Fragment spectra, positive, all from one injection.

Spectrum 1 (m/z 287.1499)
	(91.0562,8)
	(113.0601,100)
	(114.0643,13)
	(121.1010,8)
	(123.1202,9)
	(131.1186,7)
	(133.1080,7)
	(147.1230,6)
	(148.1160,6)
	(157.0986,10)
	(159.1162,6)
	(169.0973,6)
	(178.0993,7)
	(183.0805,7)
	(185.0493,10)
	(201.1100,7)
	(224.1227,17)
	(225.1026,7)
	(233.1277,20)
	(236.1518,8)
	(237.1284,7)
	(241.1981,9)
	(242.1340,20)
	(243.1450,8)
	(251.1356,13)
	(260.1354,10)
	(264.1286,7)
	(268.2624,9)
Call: Best ion formula, uncertain: C14H23O6+. Another ion of the same compound would help confirm this. Much of the strong signal is not assigned to this ion. RT 239 s.

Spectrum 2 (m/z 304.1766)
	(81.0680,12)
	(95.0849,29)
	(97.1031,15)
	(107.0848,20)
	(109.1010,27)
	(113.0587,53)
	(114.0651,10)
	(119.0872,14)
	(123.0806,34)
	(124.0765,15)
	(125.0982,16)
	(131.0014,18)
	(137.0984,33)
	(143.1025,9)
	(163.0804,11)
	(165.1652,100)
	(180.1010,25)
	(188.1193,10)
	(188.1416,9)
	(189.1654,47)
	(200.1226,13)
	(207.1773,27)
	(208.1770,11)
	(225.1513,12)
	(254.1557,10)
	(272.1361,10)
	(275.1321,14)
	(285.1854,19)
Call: Best ion formula, uncertain: C14H26NO6+. This scan alone may not settle the call. RT 240 s.

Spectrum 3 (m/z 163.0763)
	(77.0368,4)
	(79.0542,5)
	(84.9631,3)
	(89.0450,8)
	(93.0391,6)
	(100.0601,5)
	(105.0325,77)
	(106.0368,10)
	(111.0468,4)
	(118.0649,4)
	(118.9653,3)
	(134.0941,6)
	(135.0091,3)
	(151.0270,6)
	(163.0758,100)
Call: The ion is C10H11O2+. This scan alone may not settle the call. RT 241 s.

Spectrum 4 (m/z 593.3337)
	(120.0808,5) C8H10N+
	(121.0878,3)
	(124.0758,16) C7H10NO+
	(134.0976,1)
	(136.0765,8) C8H10NO+
	(136.1132,1)
	(138.0920,5) C8H12NO+
	(162.0907,2)
	(164.0709,7) C9H10NO2+
	(180.1027,100) C10H14NO2+
	(181.1061,12)
	(196.1008,1)
	(211.1234,3)
	(212.1290,1)
	(225.1385,2)
	(269.1276,1)
	(283.1441,1)
	(285.1585,3)
	(301.1548,1)
	(303.1721,88) C17H23N2O3+
	(304.1761,16)
	(305.1759,2)
	(343.1662,14) C19H23N2O4+
	(344.1744,10) C19H24N2O4+•
	(345.1719,1)
	(468.2499,14) C26H34N3O5+
	(469.2509,4)
	(593.3270,2)
Call: [M+H]+ of C33H44N4O6, probably Urobilinogen, CCC1=C(C)C(Cc2[nH]c(Cc3[nH]c(CC4NC(=O)C(C)=C4CC)c(C)c3CCC(=O)O)c(CCC(=O)O)c2C)NC1=O. Likely class: Tetrapyrroles and derivatives. (p = 0.70). RT 243 s.
Structure candidates for C33H44N4O6 [M+H]+, most likely first: Urobilinogen, CCC1=C(C)C(Cc2[nH]c(Cc3[nH]c(CC4NC(=O)C(C)=C4CC)c(C)c3CCC(=O)O)c(CCC(=O)O)c2C)NC1=O, p=70% | CCC1=C(C)C(Cc2[nH]c(Cc3[nH]c(CC4NC(=O)C(CC)=C4C)c(C)c3CCC(=O)O)c(CCC(=O)O)c2C)NC1=O, p=6% | none of these, p=24%

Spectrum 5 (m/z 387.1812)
	(77.0380,2)
	(79.0553,2)
	(81.0343,2)
	(83.0503,3)
	(85.0293,2)
	(91.0386,2)
	(91.0549,3)
	(93.0695,10) C7H9+
	(95.0861,3)
	(99.0432,2)
	(103.0377,1)
	(103.0521,2)
	(105.0697,100) C8H9+
	(106.0717,6)
	(111.0438,5) C6H7O2+
	(121.0655,19) C8H9O+
	(129.0548,4) C6H9O3+
	(139.0745,1)
	(147.0651,4) C6H11O4+
	(153.1335,1)
	(163.0757,1)
	(181.0970,1)
	(185.1049,2)
	(204.0969,1)
	(235.1317,1)
	(351.2729,1)
	(369.2417,4)
	(387.1797,1) C22H27O6+ (precursor)
Call: Ion C22H27O6+, likely [M+H]+ of C22H26O6; structure open. (p = 0.90). RT 244 s.
Structure candidates for C22H26O6 [M+H]+, most likely first: Cc1ccc(C2OC3COC(c4ccc(C)cc4)OC3C(C(O)CO)O2)cc1, p=51% | Cc1ccc(C2OCC(C3OC(c4ccc(C)cc4)OC3C(O)CO)O2)cc1, p=5% | Cc1ccc(C2OCC(C(O)C(O)C3COC(c4ccc(C)cc4)O3)O2)cc1, p=4% | none of these, p=40%

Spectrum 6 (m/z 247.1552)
	(79.0542,5) C6H7+
	(86.0940,6)
	(89.0233,100) C3H5O3+
	(90.0262,11)
	(93.0691,5)
	(99.0082,5) C4H3O3+
	(99.0456,5)
	(106.0361,5)
	(109.0621,5)
	(117.0192,5) C4H5O4+
	(117.0942,5)
	(128.9840,5)
	(137.9651,7)
	(141.0489,5)
	(142.0130,6)
	(145.0890,39)
	(146.0916,6)
	(147.0968,6)
	(157.0174,6)
	(165.0915,6) C10H13O2+ loss of C2H10O3
	(165.1083,5)
	(169.0876,5)
	(175.1460,6)
	(184.0795,8)
	(191.0397,5)
	(201.1515,12)
	(203.0338,5)
	(229.1093,7)
Call: Best ion formula, uncertain: C12H23O5+. (p = 0.57). RT 246 s.
Structure candidates for C12H22O5 [M+H]+, most likely first: butyl 2-(2-butoxy-2-oxoethoxy)acetate, CCCCOC(=O)COCC(=O)OCCCC, p=15% | dibutyl (s)-malate, CCCCOC(=O)CC(O)C(=O)OCCCC, p=9% | none of these, p=76%

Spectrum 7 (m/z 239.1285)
	(77.0378,13)
	(81.0319,5)
	(86.0970,5)
	(99.0101,5)
	(101.0603,5) C5H9O2+
	(105.0338,100) C7H5O+
	(118.0528,5)
	(119.0854,4) C9H11+
	(124.0525,4)
	(143.0729,6)
	(143.1007,6)
	(149.0191,6)
	(151.1161,6)
	(152.1302,4)
	(163.0094,6)
	(163.0291,4)
	(163.0767,95) C10H11O2+ loss of C3H8O2
	(164.0798,6)
	(179.1048,5)
	(179.1435,5)
	(181.0431,6)
	(184.1140,5)
	(201.0207,5)
	(207.0600,8)
	(211.1064,5)
	(217.0831,6)
	(221.1226,6)
	(222.1277,4)
Call: Ion C13H19O4+, likely [M+H]+ of C13H18O4; structure open. Likely class: Benzene and substituted derivatives. (p = 0.89). RT 248 s.
Structure candidates for C13H18O4 [M+H]+, most likely first: 1-(2-hydroxypropoxy)propan-2-yl benzoate, CC(O)COCC(C)OC(=O)c1ccccc1, p=15% | none of these, p=85%

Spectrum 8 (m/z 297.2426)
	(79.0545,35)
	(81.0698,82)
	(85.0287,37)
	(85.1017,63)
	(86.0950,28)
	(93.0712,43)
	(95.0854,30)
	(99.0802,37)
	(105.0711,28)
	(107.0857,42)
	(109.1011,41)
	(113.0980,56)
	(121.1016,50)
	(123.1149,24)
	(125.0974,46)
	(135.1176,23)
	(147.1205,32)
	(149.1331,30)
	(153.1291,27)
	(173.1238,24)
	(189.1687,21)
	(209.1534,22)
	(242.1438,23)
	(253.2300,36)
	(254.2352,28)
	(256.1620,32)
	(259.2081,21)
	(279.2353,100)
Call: Fragments with one fitting formula: 149.1331 C11H17+, 135.1176 C10H15+, 121.1016 C9H13+, 109.1011 C8H13+, 107.0857 C8H11+, 95.0854 C7H11+, 85.1017 C6H13+, 85.0287 C4H5O2+, 81.0698 C6H9+, 79.0545 C6H7+. No formula scored well. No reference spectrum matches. RT 248 s.

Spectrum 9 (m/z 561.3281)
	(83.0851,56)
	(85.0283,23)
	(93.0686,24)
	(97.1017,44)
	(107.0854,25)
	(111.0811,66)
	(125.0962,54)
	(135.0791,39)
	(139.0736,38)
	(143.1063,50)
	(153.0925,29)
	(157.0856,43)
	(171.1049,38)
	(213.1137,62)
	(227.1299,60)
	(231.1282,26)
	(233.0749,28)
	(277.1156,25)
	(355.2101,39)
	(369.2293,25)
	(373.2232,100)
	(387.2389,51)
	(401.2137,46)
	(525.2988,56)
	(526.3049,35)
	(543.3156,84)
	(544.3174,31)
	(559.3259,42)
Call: The ion is C28H49O11+. This scan alone may not settle the call. RT 253 s.

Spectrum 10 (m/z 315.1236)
	(83.0861,6) C6H11+
	(95.0861,4)
	(105.0348,33) C7H5O+
	(107.0849,5) C8H11+
	(111.0800,4)
	(121.0752,3)
	(123.1169,3)
	(125.0965,4)
	(148.1227,3)
	(149.0276,4)
	(149.0602,100) C9H9O2+
	(150.0634,11)
	(155.0668,4)
	(161.1339,8)
	(165.0909,5) C10H13O2+
	(181.0868,4)
	(187.1552,4)
	(192.1015,3)
	(202.0774,3)
	(205.0538,3)
	(245.0712,3)
	(253.0955,4)
	(272.1602,3)
	(277.2128,6)
	(279.2309,4)
	(280.2076,3)
	(281.0940,6)
	(296.1332,3)
Call: Tentatively Diethylene glycol dibenzoate, O=C(OCCOCCOC(=O)c1ccccc1)c1ccccc1 or a related isomer (C18H18O5, [M+H]+). (p = 0.58). RT 254 s.
Structure candidates for C18H18O5 [M+H]+, most likely first: Diethylene glycol dibenzoate, O=C(OCCOCCOC(=O)c1ccccc1)c1ccccc1, p=45% | none of these, p=55%

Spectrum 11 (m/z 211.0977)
	(79.0503,4)
	(95.0790,1)
	(96.0913,3)
	(100.9879,3)
	(105.0125,3)
	(105.0343,61) C7H5O+ benzoyl
	(106.0425,6)
	(107.0467,4)
	(109.0995,2)
	(118.0002,4)
	(123.0800,4)
	(134.1023,5)
	(139.1127,8) C9H15O+ loss of C2O3
	(146.1072,5)
	(148.1232,2)
	(149.0604,100) C9H9O2+ (*CCOC(=O)c1ccccc1)
	(149.1109,2)
	(149.1338,5)
	(150.0644,10)
	(151.0613,2)
	(153.0915,10) C9H13O2+ loss of C2H2O2
	(170.1962,3)
	(175.1473,5)
	(183.0210,3)
	(183.1138,4)
	(188.0871,5)
	(193.0914,6)
	(193.1272,3)
Call: [M+H]+ of C11H14O4, probably 2-(2-Hydroxyethoxy)ethyl benzoate, O=C(OCCOCCO)c1ccccc1. Likely class: Benzene and substituted derivatives. This scan alone may not settle the call. (p = 0.77). RT 255 s.
Structure candidates for C11H14O4 [M+H]+, most likely first: 2-(2-Hydroxyethoxy)ethyl benzoate, O=C(OCCOCCO)c1ccccc1, p=77% | none of these, p=23%

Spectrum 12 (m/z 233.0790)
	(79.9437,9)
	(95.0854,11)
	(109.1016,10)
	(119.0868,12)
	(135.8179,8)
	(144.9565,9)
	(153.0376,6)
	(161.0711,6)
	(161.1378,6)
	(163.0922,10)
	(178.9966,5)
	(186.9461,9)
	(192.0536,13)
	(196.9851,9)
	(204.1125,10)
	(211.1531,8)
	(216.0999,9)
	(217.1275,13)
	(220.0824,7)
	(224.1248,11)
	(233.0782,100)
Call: Best ion formula, uncertain: C11H14NaO4+. This scan alone may not settle the call. RT 257 s.

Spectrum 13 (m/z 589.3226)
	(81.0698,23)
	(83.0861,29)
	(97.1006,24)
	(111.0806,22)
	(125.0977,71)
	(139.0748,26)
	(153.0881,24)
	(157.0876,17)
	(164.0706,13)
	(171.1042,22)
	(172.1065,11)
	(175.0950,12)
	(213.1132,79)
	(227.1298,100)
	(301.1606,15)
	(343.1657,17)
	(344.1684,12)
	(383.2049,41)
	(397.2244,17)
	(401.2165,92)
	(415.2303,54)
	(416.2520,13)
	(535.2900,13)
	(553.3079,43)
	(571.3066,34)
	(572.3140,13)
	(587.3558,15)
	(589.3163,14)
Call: Best ion formula, uncertain: C29H49O12+. Another ion of the same compound would help confirm this. RT 259 s.

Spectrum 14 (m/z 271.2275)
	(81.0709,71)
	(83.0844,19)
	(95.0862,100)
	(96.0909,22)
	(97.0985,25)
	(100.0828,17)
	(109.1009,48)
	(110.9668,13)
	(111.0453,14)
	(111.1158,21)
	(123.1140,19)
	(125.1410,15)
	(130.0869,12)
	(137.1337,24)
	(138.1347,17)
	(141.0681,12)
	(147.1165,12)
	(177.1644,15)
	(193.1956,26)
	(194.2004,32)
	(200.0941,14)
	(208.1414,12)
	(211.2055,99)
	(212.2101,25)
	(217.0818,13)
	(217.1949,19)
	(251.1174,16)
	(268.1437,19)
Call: The ion is C16H31O3+. RT 260 s.

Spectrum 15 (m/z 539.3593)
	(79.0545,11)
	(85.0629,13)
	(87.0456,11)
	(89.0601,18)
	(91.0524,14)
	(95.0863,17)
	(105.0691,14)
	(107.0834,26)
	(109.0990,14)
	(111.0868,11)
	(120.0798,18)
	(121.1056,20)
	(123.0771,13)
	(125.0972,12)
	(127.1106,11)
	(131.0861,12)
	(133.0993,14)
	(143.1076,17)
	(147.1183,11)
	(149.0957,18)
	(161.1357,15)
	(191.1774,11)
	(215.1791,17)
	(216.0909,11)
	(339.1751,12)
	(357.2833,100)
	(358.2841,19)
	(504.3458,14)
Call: Fragments with one fitting formula: 143.1076 C8H15O2+, 131.0861 C10H11+, 125.0972 C8H13O+, 95.0863 C7H11+, 89.0601 C4H9O2+, 79.0545 C6H7+. Possible markers: 89.0601 (polyethylene glycol unit). No formula scored well. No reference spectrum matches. RT 261 s.

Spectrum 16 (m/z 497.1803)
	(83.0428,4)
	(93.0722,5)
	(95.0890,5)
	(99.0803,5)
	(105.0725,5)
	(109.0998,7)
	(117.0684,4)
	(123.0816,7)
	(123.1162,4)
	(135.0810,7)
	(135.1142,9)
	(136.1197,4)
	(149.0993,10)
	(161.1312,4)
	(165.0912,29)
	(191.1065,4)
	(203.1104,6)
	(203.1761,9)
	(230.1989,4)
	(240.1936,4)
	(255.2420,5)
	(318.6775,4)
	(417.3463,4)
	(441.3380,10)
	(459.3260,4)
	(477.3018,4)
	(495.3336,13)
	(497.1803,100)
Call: Best ion formula, uncertain: C25H30NaO9+. This scan alone may not settle the call. RT 261 s.

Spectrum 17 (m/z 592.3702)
	(83.0844,18)
	(97.1005,30) C7H13+
	(125.0964,94) C8H13O+
	(144.0437,52)
	(151.1125,15) C10H15O+
	(166.0886,17)
	(171.1014,31) C9H15O3+
	(179.0889,14)
	(189.1120,36) C9H17O4+
	(227.1284,52) C12H19O4+
	(228.1330,21)
	(245.1356,32)
	(263.1581,15)
	(344.1750,18)
	(369.2266,49) C20H33O6+
	(370.2294,23)
	(387.2388,100) C20H35O7+
	(388.2423,24)
	(415.2314,69)
	(423.2464,15)
	(465.2319,20)
	(539.3229,49) C29H47O9+ loss of 2 H2O + NH3
	(540.3211,27)
	(541.3344,15)
	(557.3350,82) C29H49O10+ loss of H2O + NH3
	(558.3446,37)
	(589.3743,15)
	(590.3537,16)
Call: Best ion formula, uncertain: C29H54NO11+. RT 265 s.

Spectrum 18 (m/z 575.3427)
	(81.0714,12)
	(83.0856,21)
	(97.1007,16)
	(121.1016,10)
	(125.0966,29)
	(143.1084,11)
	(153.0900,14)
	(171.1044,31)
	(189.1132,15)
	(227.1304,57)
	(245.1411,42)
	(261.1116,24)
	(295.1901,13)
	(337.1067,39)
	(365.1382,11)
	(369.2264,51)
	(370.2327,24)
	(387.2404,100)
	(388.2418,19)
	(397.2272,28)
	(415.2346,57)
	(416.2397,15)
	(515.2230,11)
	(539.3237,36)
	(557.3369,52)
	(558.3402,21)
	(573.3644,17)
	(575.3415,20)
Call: The ion is C29H51O11+. This scan alone may not settle the call. RT 266 s.

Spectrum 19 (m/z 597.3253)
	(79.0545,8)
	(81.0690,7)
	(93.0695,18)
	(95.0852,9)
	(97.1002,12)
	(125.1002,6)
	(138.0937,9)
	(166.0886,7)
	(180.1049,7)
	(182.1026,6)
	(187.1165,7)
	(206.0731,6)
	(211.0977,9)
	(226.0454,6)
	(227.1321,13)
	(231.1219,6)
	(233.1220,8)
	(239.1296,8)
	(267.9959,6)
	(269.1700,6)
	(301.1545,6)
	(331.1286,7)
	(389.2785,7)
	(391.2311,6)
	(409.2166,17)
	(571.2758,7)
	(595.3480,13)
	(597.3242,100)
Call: The ion is C29H50NaO11+. This scan alone may not settle the call. RT 266 s.

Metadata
Source: Homo sapiens
Instrument: maXis
Preparation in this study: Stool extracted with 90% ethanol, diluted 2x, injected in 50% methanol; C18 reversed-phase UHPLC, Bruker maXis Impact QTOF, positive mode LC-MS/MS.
Run details: extract: 90% ethanol; treatment: antibiotic use: Never; cesarean delivery: No; clinical group: rotavirus vaccine responder; material: stool
Project: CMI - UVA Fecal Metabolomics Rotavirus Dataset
Tags: CMI, GNPS, Fecal, Metabolomics
